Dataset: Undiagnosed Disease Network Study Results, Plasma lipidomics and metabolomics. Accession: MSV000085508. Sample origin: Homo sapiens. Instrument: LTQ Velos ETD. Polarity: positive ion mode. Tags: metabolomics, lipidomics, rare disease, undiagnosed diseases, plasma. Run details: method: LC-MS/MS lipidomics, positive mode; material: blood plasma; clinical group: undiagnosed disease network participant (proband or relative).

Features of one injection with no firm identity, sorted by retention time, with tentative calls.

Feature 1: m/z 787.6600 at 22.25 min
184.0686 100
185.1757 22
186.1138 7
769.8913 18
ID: Best ion formula, uncertain: C45H90N2O6P+. What was isolated is the M+2 isotope of that ion.

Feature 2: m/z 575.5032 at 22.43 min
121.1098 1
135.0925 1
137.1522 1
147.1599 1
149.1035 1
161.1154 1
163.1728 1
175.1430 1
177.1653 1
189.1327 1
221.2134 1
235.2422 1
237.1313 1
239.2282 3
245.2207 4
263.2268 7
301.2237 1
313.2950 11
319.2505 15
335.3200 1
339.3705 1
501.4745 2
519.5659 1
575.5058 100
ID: Ion formula C37H67O4+; adduct and structure open. A better scan would help confirm this.

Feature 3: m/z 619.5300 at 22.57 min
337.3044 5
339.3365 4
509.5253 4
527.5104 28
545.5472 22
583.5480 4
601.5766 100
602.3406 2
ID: Best ion formula, uncertain: C39H71O5+. A better scan would help confirm this. Much of the strong signal is not assigned to this ion.

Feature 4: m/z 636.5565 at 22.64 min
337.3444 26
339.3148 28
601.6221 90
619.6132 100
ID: Likely inorganic or metal-containing ion. Estimated probability 0.80.

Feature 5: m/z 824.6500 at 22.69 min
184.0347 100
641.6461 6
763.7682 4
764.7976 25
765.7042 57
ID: Best ion formula, uncertain: C48H91NO7P+. A better scan would help confirm this. Much of the strong signal is not assigned to this ion.

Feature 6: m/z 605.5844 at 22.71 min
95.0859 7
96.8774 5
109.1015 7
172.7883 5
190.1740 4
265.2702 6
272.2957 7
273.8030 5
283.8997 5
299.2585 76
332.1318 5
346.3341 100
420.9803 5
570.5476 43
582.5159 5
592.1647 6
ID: Likely inorganic or metal-containing ion. A better scan would help confirm this. Estimated probability 0.78.

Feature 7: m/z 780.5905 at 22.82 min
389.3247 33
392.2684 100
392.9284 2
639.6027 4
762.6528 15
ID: Best ion formula, uncertain: C45H83NO7P+. A better scan would help confirm this. Estimated probability 0.78.

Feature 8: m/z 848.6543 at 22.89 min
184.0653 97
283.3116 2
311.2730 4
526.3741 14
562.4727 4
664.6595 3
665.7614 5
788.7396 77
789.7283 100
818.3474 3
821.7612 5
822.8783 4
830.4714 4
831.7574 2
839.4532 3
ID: Best ion formula, uncertain: C50H91NO7P+. A better scan would help confirm this.

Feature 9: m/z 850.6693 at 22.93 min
184.0616 100 C8H10NO4+
564.5246 3
ID: Tentatively the lipid PC 42:3 (C50H94NO8P, [M+H-H2O]+). A better scan would help confirm this. Estimated probability 0.66.

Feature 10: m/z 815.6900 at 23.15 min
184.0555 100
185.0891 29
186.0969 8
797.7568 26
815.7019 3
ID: Best ion formula, uncertain: C47H94N2O6P+. What was isolated is the M+2 isotope of that ion.

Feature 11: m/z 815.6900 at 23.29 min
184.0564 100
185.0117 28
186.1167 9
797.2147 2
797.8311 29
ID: Best ion formula, uncertain: C47H94N2O6P+. What was isolated is the M+2 isotope of that ion.

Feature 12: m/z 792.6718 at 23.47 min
252.2694 13 C17H34N+
264.2690 100 C18H34N+
265.2723 11
282.2798 13 C18H36NO+
612.6097 3
614.6249 5 C42H80NO+ loss of C6H10O6
630.6205 3
ID: Probably HexCer 42:2;O2, C48H91NO8, as [M+H-H2O]+. Estimated probability 0.82.

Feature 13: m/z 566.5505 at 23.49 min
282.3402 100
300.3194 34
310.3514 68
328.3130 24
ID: Best ion formula, uncertain: C36H72NO3+. A better scan would help confirm this. Much of the strong signal is not assigned to this ion.

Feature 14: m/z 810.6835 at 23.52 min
184.0308 9
627.6099 2
630.6874 4
631.6317 18
649.6202 9
670.6246 11 C45H82O3+•
750.6096 5
751.6332 66 C45H85NO7+•
752.6160 32 C45H84O8+•
789.9677 2
793.6553 100 C48H89O8+ loss of NH3
794.4460 3
ID: Best ion formula, uncertain: C48H92NO8+. A better scan would help confirm this. Estimated probability 0.77.

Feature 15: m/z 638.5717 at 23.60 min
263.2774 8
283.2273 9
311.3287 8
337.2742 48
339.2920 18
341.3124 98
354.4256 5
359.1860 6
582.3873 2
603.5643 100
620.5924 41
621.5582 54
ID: Best ion formula, uncertain: C39H76NO5+.

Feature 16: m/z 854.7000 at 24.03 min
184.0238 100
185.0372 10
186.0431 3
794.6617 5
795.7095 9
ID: Best ion formula, uncertain: C50H97NO7P+. A better scan would help confirm this.

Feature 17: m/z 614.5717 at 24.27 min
94.8679 6
97.1006 6 C7H13+
100.0462 6
133.0849 8
135.1169 7 C10H15+
209.9593 6
250.1318 7
264.2685 97 C18H34N+
274.2886 6
295.8661 6
368.3890 18 C24H50NO+
370.0489 7
392.3893 100
436.3355 6
456.8261 7
508.2533 6
602.8393 6
ID: Ion formula C37H76NO5+; adduct and structure open. A better scan would help confirm this. Estimated probability 0.95.

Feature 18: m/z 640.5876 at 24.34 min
255.2323 11 C16H31O2+
283.2635 100 C18H35O2+
284.2665 8
285.2694 3
311.2948 19 C20H39O2+
312.2978 8
313.3004 3
622.6177 3
640.5789 15
ID: Best ion formula, uncertain: C39H78NO5+.

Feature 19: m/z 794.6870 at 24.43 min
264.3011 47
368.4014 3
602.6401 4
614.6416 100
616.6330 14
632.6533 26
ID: Ion formula C48H92NO7+; adduct and structure open. A better scan would help confirm this.
